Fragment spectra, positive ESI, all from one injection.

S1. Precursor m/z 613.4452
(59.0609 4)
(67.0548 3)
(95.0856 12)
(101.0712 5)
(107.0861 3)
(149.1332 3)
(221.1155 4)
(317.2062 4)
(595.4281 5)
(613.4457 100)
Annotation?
Ion formula probably C38H61O6+. (p = 0.65). Retention time: 5.3 min.
Peak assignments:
- 67.0548 = C5H7+
- 95.0856 = C7H11+
- 107.0861 = C8H11+
- 149.1332 = C11H17+
- 613.4457 = C38H61O6+ (precursor)

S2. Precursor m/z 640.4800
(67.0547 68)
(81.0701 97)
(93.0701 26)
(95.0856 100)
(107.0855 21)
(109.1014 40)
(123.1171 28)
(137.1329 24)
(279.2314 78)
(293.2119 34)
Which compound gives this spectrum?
Likely formula C36H62O8 ([M+NH4]+, ion C36H66NO8+). (p = 0.71). Retention time: 5.3 min.
Peak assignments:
- 67.0547 = C5H7+
- 81.0701 = C6H9+
- 93.0701 = C7H9+
- 95.0856 = C7H11+
- 107.0855 = C8H11+
- 109.1014 = C8H13+
- 123.1171 = C9H15+
- 137.1329 = C10H17+
- 279.2314 = C18H31O2+
- 293.2119 = C18H29O3+

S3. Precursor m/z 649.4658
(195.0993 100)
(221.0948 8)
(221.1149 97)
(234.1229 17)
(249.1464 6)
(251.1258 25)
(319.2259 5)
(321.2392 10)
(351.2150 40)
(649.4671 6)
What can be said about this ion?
Ion formula probably C36H66NaO8+. Another ion of the same compound would help confirm this. (p = 0.70). Retention time: 5.3 min.
Peak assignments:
- 195.0993 = C9H16NaO3+
- 221.1149 = C11H18NaO3+
- 249.1464 = C13H22NaO3+
- 251.1258 = C12H20NaO4+
- 321.2392 = C18H34NaO3+
- 649.4671 = C36H66NaO8+ (precursor)

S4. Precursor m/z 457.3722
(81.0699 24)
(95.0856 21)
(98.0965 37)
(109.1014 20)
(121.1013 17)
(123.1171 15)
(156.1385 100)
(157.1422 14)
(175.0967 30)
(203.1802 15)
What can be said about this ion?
Fragments with one fitting formula: 156.1385 C9H18NO+, 123.1171 C9H15+, 121.1013 C9H13+, 109.1014 C8H13+, 98.0965 C6H12N+, 95.0856 C7H11+, 81.0699 C6H9+. No formula scored well. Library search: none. Retention time: 5.3 min.

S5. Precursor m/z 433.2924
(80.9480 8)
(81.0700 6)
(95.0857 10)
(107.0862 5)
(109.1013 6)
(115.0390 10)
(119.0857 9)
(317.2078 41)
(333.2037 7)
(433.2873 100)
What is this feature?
Fragments with one fitting formula: 119.0857 C9H11+, 115.0390 C5H7O3+, 109.1013 C8H13+, 107.0862 C8H11+, 95.0857 C7H11+, 81.0700 C6H9+. Ranked ion formulas (unconfirmed): C24H42NaO5+, score 0.17. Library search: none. Retention time: 5.3 min.

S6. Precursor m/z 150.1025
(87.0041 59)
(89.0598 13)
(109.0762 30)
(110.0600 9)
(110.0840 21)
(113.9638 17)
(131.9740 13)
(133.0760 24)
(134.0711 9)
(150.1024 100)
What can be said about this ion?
Ion formula C8H12N3+; adduct and structure open. This scan alone may not settle the call. Retention time: 5.3 min.

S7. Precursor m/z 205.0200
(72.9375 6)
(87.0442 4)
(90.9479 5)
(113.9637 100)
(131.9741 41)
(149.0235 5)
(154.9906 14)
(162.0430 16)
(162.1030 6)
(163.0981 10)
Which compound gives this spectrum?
Reads as inorganic or metal-containing ion. (p = 0.80). Retention time: 5.3 min.

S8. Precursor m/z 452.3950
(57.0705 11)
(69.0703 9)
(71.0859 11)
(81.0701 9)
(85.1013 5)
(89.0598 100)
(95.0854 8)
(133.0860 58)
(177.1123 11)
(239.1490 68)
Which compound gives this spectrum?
[M+NH4]+ of C24H50O6; probably CCCCCCCCCCCCCCOCCOCCOCCOCCOCCO or a near isomer. Likely class: Organooxygen compounds. (p = 0.73). Retention time: 5.4 min.
Candidates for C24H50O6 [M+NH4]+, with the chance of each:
- 73% CCCCCCCCCCCCCCOCCOCCOCCOCCOCCO
- 27% not listed
Peak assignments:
- 57.0705 = C4H9+
- 69.0703 = C5H9+
- 71.0859 = C5H11+
- 81.0701 = C6H9+
- 85.1013 = C6H13+
- 95.0854 = C7H11+
- 239.1490 = C10H23O6+

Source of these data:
Source given for the study: environmental samples
Mass spectrometer: Q Exactive
Preparation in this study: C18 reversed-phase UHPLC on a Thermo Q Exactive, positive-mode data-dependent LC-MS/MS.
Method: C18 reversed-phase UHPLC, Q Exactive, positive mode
Dataset: EMP 500 Metabolomics
MassIVE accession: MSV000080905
